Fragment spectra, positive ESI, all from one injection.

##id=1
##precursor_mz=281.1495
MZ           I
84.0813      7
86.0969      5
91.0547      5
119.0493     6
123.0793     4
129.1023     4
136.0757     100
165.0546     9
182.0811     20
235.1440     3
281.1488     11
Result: C14H21N2O4+; most likely C14H20N2O4 as [M+H]+. No structure assigned. Likely class: Carboxylic acids and derivatives. Elutes at 101 s.
Annotated peaks: 281.1488 C14H21N2O4+ precursor; 182.0811 C9H12NO3+ loss of C5H9NO; 165.0546 C9H9O3+ loss of C5H12N2O; 136.0757 C8H10NO+ loss of C6H11NO3; 129.1023 C6H13N2O+ loss of C8H8O3; 119.0493 C8H7O+ loss of C6H14N2O3; 91.0547 C7H7+ loss of C7H14N2O4; 86.0969 C5H12N+ loss of C9H9NO4; 84.0813 C5H10N+ loss of C9H11NO4
Chance of each structure for C14H20N2O4 [M+H]+: Val-Tyr, CC(C)C(N)C(=O)NC(Cc1ccc(O)cc1)C(=O)O (13%); 2-(5-aminopentanoylamino)-3-(4-hydroxyphenyl)propanoic acid, NCCCCC(=O)NC(Cc1ccc(O)cc1)C(=O)O (9%); Tyrosyl-Valine, CC(C)C(NC(=O)C(N)Cc1ccc(O)cc1)C(=O)O (6%); something else (72%)

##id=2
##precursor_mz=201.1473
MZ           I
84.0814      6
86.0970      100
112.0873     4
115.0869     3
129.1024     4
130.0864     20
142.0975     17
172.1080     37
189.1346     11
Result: Low-mass fragments fit 172.1080 C7H14N3O2+, 142.0975 C6H12N3O+, 130.0864 C6H12NO2+. No formula scored well. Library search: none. Elutes at 105 s.

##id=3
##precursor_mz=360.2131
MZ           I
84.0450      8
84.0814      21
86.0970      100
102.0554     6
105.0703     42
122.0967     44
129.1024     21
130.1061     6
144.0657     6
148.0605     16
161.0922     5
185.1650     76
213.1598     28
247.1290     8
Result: Tentatively Ile-Val-Glu, CCC(C)C(N)C(=O)NC(C(=O)NC(CCC(=O)O)C(=O)O)C(C)C or a related isomer (C16H29N3O6, [M+H]+). Likely class: Polypeptides. Elutes at 106 s.
Annotated peaks: 247.1290 C10H19N2O5+ loss of C6H11NO; 213.1598 C11H21N2O2+ loss of C5H9NO4; 185.1650 C10H21N2O+ loss of C6H9NO5; 161.0922 C6H13N2O3+ loss of C10H17NO3; 148.0605 C5H10NO4+; 144.0657 C6H10NO3+; 129.1024 C6H13N2O+; 122.0967 C8H12N+; 105.0703 C8H9+; 102.0554 C4H8NO2+; 86.0970 C5H12N+; 84.0814 C5H10N+; 84.0450 C4H6NO+
Chance of each structure for C16H29N3O6 [M+H]+: Leu-Val-Glu, CC(C)CC(N)C(=O)NC(C(=O)NC(CCC(=O)O)C(=O)O)C(C)C (18%); Ile-Val-Glu, CCC(C)C(N)C(=O)NC(C(=O)NC(CCC(=O)O)C(=O)O)C(C)C (9%); Val-Leu-Glu, CC(C)CC(NC(=O)C(N)C(C)C)C(=O)NC(CCC(=O)O)C(=O)O (4%); something else (69%)

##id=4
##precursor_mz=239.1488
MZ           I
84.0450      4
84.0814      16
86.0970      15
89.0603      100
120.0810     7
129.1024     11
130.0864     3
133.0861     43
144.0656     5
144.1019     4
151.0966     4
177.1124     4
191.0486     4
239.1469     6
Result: Low-mass fragments fit 133.0861 C6H13O3+, 129.1024 C6H13N2O+, 89.0603 C4H9O2+, 86.0970 C5H12N+, 84.0814 C5H10N+. Commonly read as 133.0861 (polyethylene glycol unit), 89.0603 (polyethylene glycol unit), 84.0814 (lysine or pipecolate immonium), though other structures fit. No formula scored well. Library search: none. Elutes at 118 s.

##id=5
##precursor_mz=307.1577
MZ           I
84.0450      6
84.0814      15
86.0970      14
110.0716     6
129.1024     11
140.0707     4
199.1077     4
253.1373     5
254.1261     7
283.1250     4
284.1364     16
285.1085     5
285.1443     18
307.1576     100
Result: Low-mass fragments fit 129.1024 C6H13N2O+, 110.0716 C5H8N3+, 86.0970 C5H12N+, 84.0814 C5H10N+, 84.0450 C4H6NO+. Commonly read as 110.0716 (histidine immonium), 86.0970 (leucine or isoleucine immonium), 84.0814 (lysine or pipecolate immonium), though other structures fit. No formula scored well. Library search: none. Elutes at 121 s.

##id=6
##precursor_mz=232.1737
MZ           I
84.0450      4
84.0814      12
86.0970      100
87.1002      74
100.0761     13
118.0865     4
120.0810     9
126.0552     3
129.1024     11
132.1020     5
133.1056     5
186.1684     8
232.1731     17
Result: C11H23N2O3+; most likely C11H22N2O3 as [M+H]+. No structure assigned. Likely class: Carboxylic acids and derivatives. What was isolated is the M+1 isotope of that ion. Elutes at 123 s.

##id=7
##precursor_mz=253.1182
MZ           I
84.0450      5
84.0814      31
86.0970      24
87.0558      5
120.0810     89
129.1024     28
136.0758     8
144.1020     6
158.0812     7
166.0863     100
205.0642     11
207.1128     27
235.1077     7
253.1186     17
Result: Likely Ser-phe, NC(CO)C(=O)NC(Cc1ccccc1)C(=O)O or a close isomer (C12H16N2O4, [M+H]+). Likely class: Carboxylic acids and derivatives. Elutes at 125 s.
Annotated peaks: 253.1186 C12H17N2O4+ precursor; 235.1077 C12H15N2O3+ loss of H2O; 207.1128 C11H15N2O2+ loss of CH2O2; 166.0863 C9H12NO2+ loss of C3H5NO2; 158.0812 C7H12NO3+ loss of C5H5NO; 144.1020 C7H14NO2+ loss of C5H3NO2; 136.0758 C8H10NO+ loss of C4H7NO3; 129.1024 C6H13N2O+ loss of C6H4O3; 87.0558 C3H7N2O+ loss of C9H10O3; 86.0970 C5H12N+ loss of C7H5NO4; 84.0814 C5H10N+ loss of C7H7NO4; 84.0450 C4H6NO+ loss of C8H11NO3
Chance of each structure for C12H16N2O4 [M+H]+: Ser-phe, NC(CO)C(=O)NC(Cc1ccccc1)C(=O)O (85%); something else (15%)

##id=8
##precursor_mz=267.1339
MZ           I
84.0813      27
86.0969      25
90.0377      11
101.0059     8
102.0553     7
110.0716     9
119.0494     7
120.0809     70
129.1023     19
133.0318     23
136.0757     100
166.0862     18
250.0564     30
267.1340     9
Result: Tentatively H-Thr-Phe-OH, CC(O)C(N)C(=O)NC(Cc1ccccc1)C(=O)O or a related isomer (C13H18N2O4, [M+H]+). Likely class: Carboxylic acids and derivatives. Elutes at 127 s.
Annotated peaks: 267.1340 C13H19N2O4+ precursor; 166.0862 C9H12NO2+ loss of C4H7NO2; 136.0757 C8H10NO+ loss of C5H9NO3; 129.1023 C6H13N2O+ loss of C7H6O3; 119.0494 C8H7O+ loss of C5H12N2O3; 102.0553 C4H8NO2+ loss of C9H11NO2; 86.0969 C5H12N+ loss of C8H7NO4; 84.0813 C5H10N+ loss of C8H9NO4
Chance of each structure for C13H18N2O4 [M+H]+: H-Thr-Phe-OH, CC(O)C(N)C(=O)NC(Cc1ccccc1)C(=O)O (27%); something else (73%)

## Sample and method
Organism listed for the study: Lingulodinium
MS platform: Q Exactive
Study design: Environmental metabolomics of seawater dissolved organic matter and sea spray aerosol collected during a spring dinoflagellate red tide at a coastal pier. Samples were taken on successive days to follow changes over the bloom.
Method: positive mode
Material: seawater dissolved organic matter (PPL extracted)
Setting: coastal pier, red tide bloom
Data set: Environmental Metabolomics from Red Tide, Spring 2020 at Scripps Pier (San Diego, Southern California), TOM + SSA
